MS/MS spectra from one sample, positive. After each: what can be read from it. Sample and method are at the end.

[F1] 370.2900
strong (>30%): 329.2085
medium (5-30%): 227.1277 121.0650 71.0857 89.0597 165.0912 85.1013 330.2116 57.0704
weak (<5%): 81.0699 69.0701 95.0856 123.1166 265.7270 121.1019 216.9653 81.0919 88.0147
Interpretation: Fragments with one fitting formula: 121.0650 C8H9O+, 89.0597 C4H9O2+, 85.1013 C6H13+, 71.0857 C5H11+, 57.0704 C4H9+. Elutes at 7.0 min.

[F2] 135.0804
strong (>30%): 71.0294 107.0492 [C7H7O+ (loss of C2H4)] 135.0803 [C9H11O+ (precursor)] 107.0855 [C8H11+ (loss of CO)] 79.0544 [C6H7+ (loss of C3H4O)] 94.0453
medium (5-30%): 93.0700 [C7H9+ (loss of C2H2O)] 91.0543 [C7H7+ (loss of C2H4O)] 91.0008 94.0651 53.0392 [C4H5+ (loss of C5H6O)] 109.0760 95.0491 80.0345 72.0280 62.0242 83.0381 56.9653 95.0604
weak (<5%): 67.0544 97.8820 78.0373 67.9935 69.0904
Interpretation: The ion is C9H11O+. Elutes at 4.3 min.
Structure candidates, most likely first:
  Chavicol, C=CCc1ccc(O)cc1 as [M+H]+, p=0.06
  1-phenoxypropan-2-ol, CC(O)COc1ccccc1 as [M+H-H2O]+, p=0.04
  none of these, p=0.90

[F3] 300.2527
strong (>30%): 88.0394 [C3H6NO2+]
medium (5-30%): 60.0448 [C2H6NO+] 81.0700 [C6H9+] 95.0855 [C7H11+] 69.0702 [C5H9+] 57.0703 [C4H9+] 58.0656 [C3H8N+] 236.8784 84.9600 83.0857 [C6H11+] 71.0858 [C5H11+] 109.1015 [C8H13+] 213.9685 276.9000 97.1011 [C7H13+] 254.8880
weak (<5%): 105.0704 [C8H9+] 109.0390 121.1011 [C9H13+] 61.0710 57.9895
Interpretation: Tentative composition C17H34NO3+. Elutes at 5.5 min.

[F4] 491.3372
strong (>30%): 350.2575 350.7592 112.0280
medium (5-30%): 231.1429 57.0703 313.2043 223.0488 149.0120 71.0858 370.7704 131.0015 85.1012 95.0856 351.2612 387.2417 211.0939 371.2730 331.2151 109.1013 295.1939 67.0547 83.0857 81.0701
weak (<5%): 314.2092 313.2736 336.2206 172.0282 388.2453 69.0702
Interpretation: Fragments with one fitting formula: 109.1013 C8H13+, 95.0856 C7H11+, 85.1012 C6H13+, 83.0857 C6H11+, 81.0701 C6H9+, 71.0858 C5H11+, 67.0547 C5H7+, 57.0703 C4H9+. Elutes at 7.8 min.

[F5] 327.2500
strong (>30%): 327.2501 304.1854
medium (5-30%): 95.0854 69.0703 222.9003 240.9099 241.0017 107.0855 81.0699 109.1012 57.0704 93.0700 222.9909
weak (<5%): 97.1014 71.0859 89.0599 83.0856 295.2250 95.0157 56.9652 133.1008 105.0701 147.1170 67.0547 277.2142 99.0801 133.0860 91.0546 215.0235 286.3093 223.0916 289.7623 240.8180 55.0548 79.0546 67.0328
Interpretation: The ion is C17H36NaO4+. This ion alone may not settle the call. Elutes at 6.8 min.

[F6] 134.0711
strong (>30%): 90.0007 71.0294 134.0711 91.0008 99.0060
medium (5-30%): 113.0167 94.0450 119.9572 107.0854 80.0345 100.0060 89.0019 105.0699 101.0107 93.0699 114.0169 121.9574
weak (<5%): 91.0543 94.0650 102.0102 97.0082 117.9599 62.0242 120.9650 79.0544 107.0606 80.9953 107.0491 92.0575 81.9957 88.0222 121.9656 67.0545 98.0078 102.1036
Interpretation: Tentative composition C7H8N3+. The call may need more than this one scan. Much of the strong signal is not assigned to this ion. Elutes at 6.7 min.

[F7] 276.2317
strong (>30%): 276.2316 [C18H30NO+ (precursor)]
medium (5-30%): 99.9871 135.1171 [C10H15+]
weak (<5%): 121.1012 [C9H13+] 95.0854 [C7H11+] 81.0697 [C6H9+] 58.9610 234.9998 93.0699 [C7H9+] 211.9827 109.1015 [C8H13+] 107.0852 [C8H11+] 117.9974 59.0495 [C3H7O+] 69.0704 [C5H9+] 68.9180 83.0852 [C6H11+] 76.8797 55.0544 [C4H7+]
Interpretation: Tentative composition C18H30NO+. Elutes at 7.6 min.

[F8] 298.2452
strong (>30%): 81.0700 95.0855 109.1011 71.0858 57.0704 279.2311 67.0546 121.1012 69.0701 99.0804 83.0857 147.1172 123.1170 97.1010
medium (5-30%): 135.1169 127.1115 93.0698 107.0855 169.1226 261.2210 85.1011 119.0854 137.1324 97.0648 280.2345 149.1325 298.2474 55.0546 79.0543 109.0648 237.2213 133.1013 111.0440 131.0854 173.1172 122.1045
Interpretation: The ion is C18H33O3+. What was isolated is the M+1 isotope of that ion. Elutes at 6.9 min.

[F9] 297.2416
strong (>30%): 95.0855 [C7H11+] 81.0700 [C6H9+] 109.1012 [C8H13+] 57.0703 [C4H9+] 183.1378 [C11H19O2+] 232.9280 279.2314 [C18H31O2+ (loss of H2O)] 67.0545 [C5H7+] 71.0858 [C5H11+] 83.0857 [C6H11+] 135.1168 [C10H15+] 97.1011 [C7H13+] 85.1012 [C6H13+]
medium (5-30%): 69.0702 [C5H9+] 123.1162 [C9H15+] 93.0701 [C7H9+] 250.9378 121.1012 [C9H13+] 133.1012 [C10H13+] 261.2211 [C18H29O+ (loss of 2 H2O)] 243.2104 [C18H27+ (loss of 3 H2O)] 55.0547 [C4H7+] 255.9440 107.0857 [C8H11+] 141.1275 [C9H17O+] 79.0544 [C6H7+] 137.1321 [C10H17+] 127.1117 [C8H15O+] 297.2427 [C18H33O3+ (precursor)] 97.0649 [C6H9O+] 84.9599 119.0855 [C9H11+] 251.2368 [C17H31O+ (loss of CH2O2)] 149.1323 [C11H17+] 105.0699 [C8H9+] 113.0962 [C7H13O+]
Interpretation: The ion is C18H33O3+. A better scan would help confirm this. Elutes at 6.9 min.

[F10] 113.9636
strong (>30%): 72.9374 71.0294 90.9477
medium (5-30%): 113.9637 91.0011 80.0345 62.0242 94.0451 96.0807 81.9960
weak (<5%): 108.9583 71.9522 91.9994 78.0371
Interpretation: Likely iron adduct ion: FeC2H4NO+. Elutes at 3.6 min.

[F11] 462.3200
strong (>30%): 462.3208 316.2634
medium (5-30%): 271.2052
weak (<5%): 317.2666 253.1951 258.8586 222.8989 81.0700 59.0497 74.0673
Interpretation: Losses from the precursor: C6H10O4 to 316.2634. Ranked ion formulas (unconfirmed): C27H44NO5+, score 0.48. Elutes at 5.2 min.

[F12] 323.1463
strong (>30%): 323.1465 [C15H24NaO6+ (precursor)] 163.1118 [C11H15O+]
medium (5-30%): 251.1246 [C12H20NaO4+ (loss of C3H4O2)] 74.9311 115.9574 57.0705 [C4H9+] 69.0701 [C5H9+] 259.8406 229.1456 67.0546 [C5H7+] 277.8514 133.9685 95.0853 [C7H11+]
weak (<5%): 81.0700 [C6H9+] 51.9836
Interpretation: Tentative composition C15H24NaO6+. Elutes at 5.3 min.
Structure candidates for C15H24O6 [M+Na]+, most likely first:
  2-[2-(2-prop-2-enoyloxypropoxy)propoxy]propyl prop-2-enoate, C=CC(=O)OCC(C)OCC(C)OCC(C)OC(=O)C=C, p=0.13
  C=CC(=O)OC(C)COCC(C)OCC(C)OC(=O)C=C, p=0.04
  none of these, p=0.83

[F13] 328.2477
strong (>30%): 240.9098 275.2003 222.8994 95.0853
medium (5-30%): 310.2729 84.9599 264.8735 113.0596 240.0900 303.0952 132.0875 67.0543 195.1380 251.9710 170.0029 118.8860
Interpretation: Tentative composition C18H34NO4+. A better scan would help confirm this. Much of the strong signal is not assigned to this ion. Elutes at 4.9 min.

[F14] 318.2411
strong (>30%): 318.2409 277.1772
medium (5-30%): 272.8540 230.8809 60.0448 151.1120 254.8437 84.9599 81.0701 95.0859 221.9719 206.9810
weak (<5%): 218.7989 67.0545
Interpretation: Fragments with one fitting formula: 151.1120 C10H15O+, 95.0859 C7H11+, 81.0701 C6H9+, 67.0545 C5H7+, 60.0448 C2H6NO+. Elutes at 5.7 min.

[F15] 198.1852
strong (>30%): 158.1540 [C9H20NO+ (loss of C3H4)] 115.9640
medium (5-30%): 91.0543 [C7H7+] 74.9312 198.1854 [C12H24NO+ (precursor)] 74.0967 [C4H12N+] 125.0027 56.9653 97.9913 102.0913 [C5H12NO+ (loss of C7H12)] 133.9678 115.9572 106.9918 158.0031 88.0759 [C4H10NO+] 133.9752 100.0757 [C5H10NO+ (loss of C7H14)]
weak (<5%): 156.9926 151.9783 116.0018 174.9850 74.9378 176.0131 57.0703 113.9635 116.9615 95.0853
Interpretation: Tentative composition C12H24NO+. The call may need more than this one scan. Elutes at 4.6 min.

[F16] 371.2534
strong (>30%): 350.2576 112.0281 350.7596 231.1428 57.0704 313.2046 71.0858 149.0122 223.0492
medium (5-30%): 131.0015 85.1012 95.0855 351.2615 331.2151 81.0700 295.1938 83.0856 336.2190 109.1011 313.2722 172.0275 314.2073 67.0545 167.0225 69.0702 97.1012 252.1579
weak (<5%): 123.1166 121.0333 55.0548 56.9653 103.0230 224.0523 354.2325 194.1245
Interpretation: Fragments with one fitting formula: 109.1011 C8H13+, 97.1012 C7H13+, 95.0855 C7H11+, 85.1012 C6H13+, 83.0856 C6H11+, 81.0700 C6H9+, 71.0858 C5H11+, 69.0702 C5H9+, 67.0545 C5H7+, 57.0704 C4H9+. Elutes at 7.7 min.

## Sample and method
Species: Mus musculus
Mass spectrometer: Q Exactive
Material: serum
Extract: methanol-water (4:1)
Strain: C57BL/6N
Method: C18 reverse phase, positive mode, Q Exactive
Treatment: sleep deprivation
Title: ONR Primary - plasma
MassIVE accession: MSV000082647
